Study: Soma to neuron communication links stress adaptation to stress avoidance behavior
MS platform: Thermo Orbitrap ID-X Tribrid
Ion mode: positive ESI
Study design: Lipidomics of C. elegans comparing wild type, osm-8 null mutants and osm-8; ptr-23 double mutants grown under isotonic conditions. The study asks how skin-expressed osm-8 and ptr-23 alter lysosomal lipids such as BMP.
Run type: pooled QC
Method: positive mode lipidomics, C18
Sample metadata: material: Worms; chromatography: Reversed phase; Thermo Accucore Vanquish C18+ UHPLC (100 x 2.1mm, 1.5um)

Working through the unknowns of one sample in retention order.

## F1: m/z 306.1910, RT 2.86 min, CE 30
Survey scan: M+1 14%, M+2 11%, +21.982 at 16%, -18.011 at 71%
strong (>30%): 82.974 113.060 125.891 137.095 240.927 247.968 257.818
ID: Composition C14H28NO6+; not identified further. A better scan would help confirm this. Some main peaks are unassigned, so the spectrum may be mixed.

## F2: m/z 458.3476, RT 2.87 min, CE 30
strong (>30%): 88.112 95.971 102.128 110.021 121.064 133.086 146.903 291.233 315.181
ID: Ion formula probably C25H48NO6+. A better scan would help confirm this. The spectrum may be mixed.
Peak formulas, by exact mass: 121.064 = C8H9O+

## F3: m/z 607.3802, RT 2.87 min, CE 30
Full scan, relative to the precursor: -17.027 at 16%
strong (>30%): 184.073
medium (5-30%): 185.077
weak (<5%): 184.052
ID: Ion formula probably C30H57NO9P+. Class: Glycerophospholipids. What was isolated is the M+1 isotope of that ion.

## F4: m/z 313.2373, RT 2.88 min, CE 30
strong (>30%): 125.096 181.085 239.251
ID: Composition C18H33O4+; not identified further. A better scan would help confirm this. The spectrum may be mixed.

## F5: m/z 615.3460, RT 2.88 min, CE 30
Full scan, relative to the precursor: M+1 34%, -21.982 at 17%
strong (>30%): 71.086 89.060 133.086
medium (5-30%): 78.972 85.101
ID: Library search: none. No confident formula. Fragments with one fitting formula: 133.086 C6H13O3+, 89.060 C4H9O2+, 85.101 C6H13+, 71.086 C5H11+. Commonly read as 133.086 (polyethylene glycol unit), 89.060 (polyethylene glycol unit), though other structures fit.

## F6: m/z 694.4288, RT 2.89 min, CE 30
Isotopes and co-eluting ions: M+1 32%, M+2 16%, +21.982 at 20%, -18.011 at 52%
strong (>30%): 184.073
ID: Ion formula probably C34H65NO11P+. Another ion of the same compound would help confirm this.
Peak formulas, by exact mass: 184.073 = C5H15NO4P+

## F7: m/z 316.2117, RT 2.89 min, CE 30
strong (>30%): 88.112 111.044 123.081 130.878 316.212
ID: Ion formula probably C16H30NO5+. The spectrum may be mixed.
Peak formulas, by exact mass: 316.212 = C16H30NO5+ (precursor); 123.081 = C8H11O+; 111.044 = C6H7O2+; 88.112 = C5H14N+

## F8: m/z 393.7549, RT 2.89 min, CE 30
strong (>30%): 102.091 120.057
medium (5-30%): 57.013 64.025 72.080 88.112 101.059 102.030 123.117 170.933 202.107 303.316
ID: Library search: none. No confident formula. Fragments with one fitting formula: 123.117 C9H15+, 102.091 C5H12NO+, 101.059 C5H9O2+, 88.112 C5H14N+. The spectrum may be mixed.

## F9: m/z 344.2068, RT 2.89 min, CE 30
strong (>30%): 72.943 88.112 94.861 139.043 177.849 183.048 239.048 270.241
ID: Composition C17H30NO6+; not identified further. Another ion of the same compound would help confirm this. Some main peaks are unassigned, so the spectrum may be mixed. The spectrum may be mixed.

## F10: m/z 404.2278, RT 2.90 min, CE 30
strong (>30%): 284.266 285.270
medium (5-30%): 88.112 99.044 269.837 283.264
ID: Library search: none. No confident formula. Fragments with one fitting formula: 99.044 C5H7O2+, 88.112 C5H14N+. The spectrum may be mixed.

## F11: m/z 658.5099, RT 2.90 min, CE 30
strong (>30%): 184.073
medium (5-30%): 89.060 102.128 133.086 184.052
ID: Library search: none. No confident formula. Fragments with one fitting formula: 133.086 C6H13O3+, 102.128 C6H16N+, 89.060 C4H9O2+. The spectrum may be mixed.

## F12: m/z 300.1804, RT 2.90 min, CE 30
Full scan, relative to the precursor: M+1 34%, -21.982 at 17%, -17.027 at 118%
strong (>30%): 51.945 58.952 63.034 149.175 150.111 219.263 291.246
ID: Ion formula probably C15H26NO5+. A better scan would help confirm this. Some main peaks are unassigned, so the spectrum may be mixed.

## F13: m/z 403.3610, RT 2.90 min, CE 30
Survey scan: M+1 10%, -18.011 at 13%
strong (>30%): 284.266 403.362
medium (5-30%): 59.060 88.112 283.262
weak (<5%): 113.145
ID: Ion formula probably C23H48NO4+. What was isolated is the M+1 isotope of that ion.

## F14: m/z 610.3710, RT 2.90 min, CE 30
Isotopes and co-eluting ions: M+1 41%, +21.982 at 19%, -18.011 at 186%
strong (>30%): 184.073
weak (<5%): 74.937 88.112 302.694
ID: Likely the lipid PC 21:1;O2 (C29H56NO10P, [M+H]+).
Peak formulas, by exact mass: 184.073 = C5H15NO4P+; 88.112 = C5H14N+

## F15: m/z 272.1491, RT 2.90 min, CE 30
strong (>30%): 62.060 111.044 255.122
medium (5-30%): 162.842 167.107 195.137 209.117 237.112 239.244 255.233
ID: Ion formula probably C13H22NO5+. A better scan would help confirm this. The spectrum may be mixed.
Peak formulas, by exact mass: 255.122 = C13H19O5+; 237.112 = C13H17O4+; 209.117 = C12H17O3+; 195.137 = C12H19O2+; 167.107 = C10H15O2+; 111.044 = C6H7O2+

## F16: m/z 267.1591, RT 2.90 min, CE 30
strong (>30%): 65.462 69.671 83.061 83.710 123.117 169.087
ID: Ion formula probably C15H23O4+. A better scan would help confirm this. Some main peaks are unassigned, so the spectrum may be mixed. The spectrum may be mixed.

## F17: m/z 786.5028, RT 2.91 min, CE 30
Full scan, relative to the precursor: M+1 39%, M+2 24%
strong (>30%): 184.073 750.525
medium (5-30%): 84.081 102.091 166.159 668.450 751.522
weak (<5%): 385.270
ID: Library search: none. No confident formula. Neutral losses: HCl to 750.525. Fragments with one fitting formula: 166.159 C11H20N+, 102.091 C5H12NO+, 84.081 C5H10N+.

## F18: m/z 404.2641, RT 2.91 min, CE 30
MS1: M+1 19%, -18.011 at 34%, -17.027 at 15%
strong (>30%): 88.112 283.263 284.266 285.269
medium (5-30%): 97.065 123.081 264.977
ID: Ion formula probably C20H38NO7+. A better scan would help confirm this.

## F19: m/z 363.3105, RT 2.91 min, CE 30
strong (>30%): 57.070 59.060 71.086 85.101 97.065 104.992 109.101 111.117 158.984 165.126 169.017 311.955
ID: Ion formula probably C20H43O5+. The spectrum may be mixed.
Peak formulas, by exact mass: 111.117 = C8H15+; 109.101 = C8H13+; 97.065 = C6H9O+; 85.101 = C6H13+; 71.086 = C5H11+; 57.070 = C4H9+

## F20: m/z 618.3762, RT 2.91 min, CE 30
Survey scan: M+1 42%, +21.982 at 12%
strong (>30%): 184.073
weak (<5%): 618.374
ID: Ion formula probably C31H57NO9P+.
Peak formulas, by exact mass: 618.374 = C31H57NO9P+ (precursor); 184.073 = C5H15NO4P+

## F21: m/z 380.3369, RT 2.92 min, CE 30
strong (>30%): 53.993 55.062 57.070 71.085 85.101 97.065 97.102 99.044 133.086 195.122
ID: [M+NH4]+ of C20H42O5; probably 3,6,9,12-Tetraoxatetracosan-1-ol, CCCCCCCCCCCCOCCOCCOCCOCCO or a near isomer. Class: Organooxygen compounds. The spectrum may be mixed.
Candidates for C20H42O5 [M+NH4]+, with the chance of each: 3,6,9,12-Tetraoxatetracosan-1-ol, CCCCCCCCCCCCOCCOCCOCCOCCO: 43%; 2-[2-[2-[2-(3-methylundecoxy)ethoxy]ethoxy]ethoxy]ethanol, CCCCCCCCC(C)CCOCCOCCOCCOCCO: 6%; other: 51%
Peak formulas, by exact mass: 195.122 = C8H19O5+; 99.044 = C5H7O2+; 97.102 = C7H13+; 97.065 = C6H9O+; 85.101 = C6H13+; 71.085 = C5H11+; 57.070 = C4H9+

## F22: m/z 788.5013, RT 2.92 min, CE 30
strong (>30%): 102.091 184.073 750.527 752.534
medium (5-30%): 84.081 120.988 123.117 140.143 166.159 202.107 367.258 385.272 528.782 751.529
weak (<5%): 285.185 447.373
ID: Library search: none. No confident formula. Fragments with one fitting formula: 166.159 C11H20N+, 140.143 C9H18N+, 123.117 C9H15+, 102.091 C5H12NO+, 84.081 C5H10N+. Commonly read as 84.081 (lysine or pipecolate immonium), though other structures fit. The spectrum may be mixed.
